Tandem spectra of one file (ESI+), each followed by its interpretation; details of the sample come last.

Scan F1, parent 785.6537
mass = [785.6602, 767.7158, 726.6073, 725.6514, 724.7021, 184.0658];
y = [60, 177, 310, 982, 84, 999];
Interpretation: Probably SM 40:2;O2, C45H89N2O6P, as [M+H]+. (p = 0.83). Observed at 1351 s.

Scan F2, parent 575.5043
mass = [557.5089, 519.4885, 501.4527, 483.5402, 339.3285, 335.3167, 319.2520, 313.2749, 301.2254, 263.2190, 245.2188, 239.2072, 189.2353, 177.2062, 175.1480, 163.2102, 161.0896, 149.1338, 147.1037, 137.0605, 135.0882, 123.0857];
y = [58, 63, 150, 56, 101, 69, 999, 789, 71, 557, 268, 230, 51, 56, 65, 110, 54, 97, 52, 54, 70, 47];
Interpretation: Best ion formula, uncertain: C37H67O4+. This scan alone may not settle the call. Observed at 1343 s.

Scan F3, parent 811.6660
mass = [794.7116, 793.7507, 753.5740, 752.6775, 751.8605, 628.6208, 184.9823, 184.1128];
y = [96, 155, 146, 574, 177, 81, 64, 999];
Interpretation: Best ion formula, uncertain: C47H92N2O6P+. This scan alone may not settle the call. Observed at 1325 s.

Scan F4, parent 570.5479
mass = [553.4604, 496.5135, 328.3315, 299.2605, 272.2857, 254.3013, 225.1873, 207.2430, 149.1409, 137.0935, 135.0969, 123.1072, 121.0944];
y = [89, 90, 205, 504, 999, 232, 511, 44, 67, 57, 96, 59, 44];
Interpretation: Best ion formula, uncertain: C35H72NO4+. This scan alone may not settle the call. Observed at 1361 s.

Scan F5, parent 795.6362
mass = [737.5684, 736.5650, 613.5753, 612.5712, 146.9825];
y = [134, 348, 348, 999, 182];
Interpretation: C44H89N2NaO6P+; most likely C44H89N2O6P as [M+Na]+. No structure assigned. (p = 0.78). Observed at 1358 s.
Assigned peaks: 736.5650 = C41H80NNaO6P+ (C3H9N lost) | 146.9825 = C2H5NaO4P+

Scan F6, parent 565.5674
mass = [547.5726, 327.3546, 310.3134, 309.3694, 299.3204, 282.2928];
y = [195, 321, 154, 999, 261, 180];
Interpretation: Composition C36H73N2O2+; not identified further. This scan alone may not settle the call. Much of the strong signal is not assigned to this ion. Observed at 1369 s.

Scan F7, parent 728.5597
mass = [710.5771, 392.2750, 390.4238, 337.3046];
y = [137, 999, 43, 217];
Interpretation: Composition C41H79NO7P+; not identified further. This scan alone may not settle the call. Observed at 1323 s.

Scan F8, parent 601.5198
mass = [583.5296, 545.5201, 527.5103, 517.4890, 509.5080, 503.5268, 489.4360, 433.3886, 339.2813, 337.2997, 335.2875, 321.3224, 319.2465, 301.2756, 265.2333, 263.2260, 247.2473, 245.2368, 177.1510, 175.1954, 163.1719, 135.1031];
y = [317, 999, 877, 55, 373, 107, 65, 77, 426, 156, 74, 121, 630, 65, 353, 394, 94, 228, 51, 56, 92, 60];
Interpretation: Best ion formula, uncertain: C39H69O4+. This scan alone may not settle the call. Observed at 1348 s.

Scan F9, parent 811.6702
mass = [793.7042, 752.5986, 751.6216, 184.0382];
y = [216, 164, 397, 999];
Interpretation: Tentatively the lipid SM 42:3;O2 (C47H91N2O6P, [M+H]+). (p = 0.54). Observed at 1348 s.
Assigned peaks: 752.5986 = C44H83NO6P+ (C3H9N lost) | 184.0382 = C4H11NO5P+

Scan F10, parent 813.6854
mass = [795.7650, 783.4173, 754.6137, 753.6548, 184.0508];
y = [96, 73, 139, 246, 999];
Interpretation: Probably SM 42:2;O2, C47H93N2O6P, as [M+H]+. (p = 0.78). Observed at 1358 s.
Assigned peaks: 754.6137 = C44H85NO6P+ (C3H9N lost) | 753.6548 = C46H90O5P+ (CH4N2O lost)

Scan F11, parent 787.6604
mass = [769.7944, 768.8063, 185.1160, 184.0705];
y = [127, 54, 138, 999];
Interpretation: Best ion formula, uncertain: C45H90N2O6P+. What was isolated is the M+2 isotope of that ion. Observed at 1341 s.

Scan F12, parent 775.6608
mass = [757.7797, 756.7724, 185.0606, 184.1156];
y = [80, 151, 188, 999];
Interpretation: Best ion formula, uncertain: C44H90N2O6P+. What was isolated is the M+2 isotope of that ion. Observed at 1358 s.

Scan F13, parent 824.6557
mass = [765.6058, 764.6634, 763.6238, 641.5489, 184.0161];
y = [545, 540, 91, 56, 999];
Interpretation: C48H91NO7P+; most likely C48H90NO7P as [M+H]+. No structure assigned. This scan alone may not settle the call. (p = 0.84). Observed at 1356 s.
Assigned peaks: 765.6058 = C45H84NO6P+• | 184.0161 = C7H7NO3P+

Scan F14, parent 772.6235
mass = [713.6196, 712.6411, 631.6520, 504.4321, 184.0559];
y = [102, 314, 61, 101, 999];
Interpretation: Best ion formula, uncertain: C44H87NO7P+. This scan alone may not settle the call. Observed at 1361 s.

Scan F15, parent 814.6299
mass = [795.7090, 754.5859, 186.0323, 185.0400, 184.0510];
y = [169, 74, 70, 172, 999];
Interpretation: Best ion formula, uncertain: C46H89NO8P+. This scan alone may not settle the call. Observed at 1328 s.

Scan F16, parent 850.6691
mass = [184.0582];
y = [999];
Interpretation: Best ion formula, uncertain: C50H93NO7P+. This scan alone may not settle the call. Observed at 1371 s.

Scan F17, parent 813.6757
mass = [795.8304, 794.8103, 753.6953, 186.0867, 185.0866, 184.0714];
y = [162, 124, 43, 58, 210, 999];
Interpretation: Best ion formula, uncertain: C47H92N2O6P+. What was isolated is the M+2 isotope of that ion. Observed at 1333 s.

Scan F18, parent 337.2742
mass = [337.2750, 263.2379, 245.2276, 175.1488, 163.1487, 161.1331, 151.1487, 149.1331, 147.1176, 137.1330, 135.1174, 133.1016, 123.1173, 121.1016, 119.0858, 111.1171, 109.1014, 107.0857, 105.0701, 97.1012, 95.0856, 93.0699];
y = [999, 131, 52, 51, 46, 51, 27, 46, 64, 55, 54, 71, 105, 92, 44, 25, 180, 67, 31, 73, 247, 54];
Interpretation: Tentatively the lipid MG 18:2 (C21H38O4, [M+H-H2O]+). (p = 0.65). Observed at 1351 s.
Assigned peaks: 337.2750 = precursor | 263.2379 = C18H31O+ (C3H6O2 lost) | 245.2276 = C18H29+ (C3H8O3 lost) | 175.1488 = C13H19+ (C8H18O3 lost) | 163.1487 = C12H19+ (C9H18O3 lost) | 161.1331 = C12H17+ (C9H20O3 lost) | 151.1487 = C11H19+ (C10H18O3 lost) | 149.1331 = C11H17+ (C10H20O3 lost) | 147.1176 = C11H15+ (C10H22O3 lost) | 137.1330 = C10H17+ | 135.1174 = C10H15+ | 133.1016 = C10H13+ | 123.1173 = C9H15+ | 121.1016 = C9H13+ | 119.0858 = C9H11+ | 111.1171 = C8H15+ | 109.1014 = C8H13+ | 107.0857 = C8H11+ | 105.0701 = C8H9+ | 97.1012 = C7H13+ | 95.0856 = C7H11+ | 93.0699 = C7H9+

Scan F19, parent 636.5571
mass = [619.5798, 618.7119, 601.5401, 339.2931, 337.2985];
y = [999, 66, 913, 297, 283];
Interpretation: Best ion formula, uncertain: C39H74NO5+. Observed at 1356 s.

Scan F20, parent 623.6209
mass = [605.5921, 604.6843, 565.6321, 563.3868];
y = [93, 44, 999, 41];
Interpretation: Reads as inorganic or metal-containing ion. (p = 0.80). Observed at 1369 s.

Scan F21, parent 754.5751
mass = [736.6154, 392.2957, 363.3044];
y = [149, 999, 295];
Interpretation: Best ion formula, uncertain: C43H81NO7P+. (p = 0.75). Observed at 1344 s.
Assigned peaks: 392.2957 = C27H38NO+

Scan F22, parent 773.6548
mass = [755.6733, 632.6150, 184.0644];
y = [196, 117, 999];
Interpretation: Probably PE-Cer 42:1;O2, C44H89N2O6P, as [M+H]+. This scan alone may not settle the call. (p = 0.76). Observed at 1345 s.

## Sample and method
Organism: Homo sapiens
Mass spectrometer: LTQ Velos ETD
Method: LC-MS/MS lipidomics positive mode
Material: blood plasma
Clinical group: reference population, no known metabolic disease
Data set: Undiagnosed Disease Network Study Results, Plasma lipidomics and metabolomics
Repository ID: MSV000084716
